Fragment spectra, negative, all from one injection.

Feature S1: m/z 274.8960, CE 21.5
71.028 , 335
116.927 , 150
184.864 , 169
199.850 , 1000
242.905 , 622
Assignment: Reads as inorganic or metal-containing ion. (p = 0.80). RT = 16.6 min

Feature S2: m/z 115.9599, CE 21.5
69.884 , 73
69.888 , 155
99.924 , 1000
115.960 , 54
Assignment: Reads as inorganic or metal-containing ion. (p = 0.80) The spectrum may be mixed. RT = 16.6 min

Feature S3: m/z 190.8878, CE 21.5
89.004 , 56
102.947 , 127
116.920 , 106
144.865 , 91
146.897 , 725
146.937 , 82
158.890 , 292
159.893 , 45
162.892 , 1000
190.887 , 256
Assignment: Reads as inorganic or metal-containing ion. (p = 0.80). RT = 16.6 min

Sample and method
Organism: Solanum lycopersicum
MS platform: Thermo Q Exactive Plus Orbitrap
Study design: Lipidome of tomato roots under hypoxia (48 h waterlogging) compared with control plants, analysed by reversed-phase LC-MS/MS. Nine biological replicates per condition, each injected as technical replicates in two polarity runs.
Sample metadata: extract: isopropanol/chloroform/methanol lipid extraction; treatment: control (no waterlogging); strain: Moneymaker; method: C30 reversed phase, negative mode; material: roots
Project: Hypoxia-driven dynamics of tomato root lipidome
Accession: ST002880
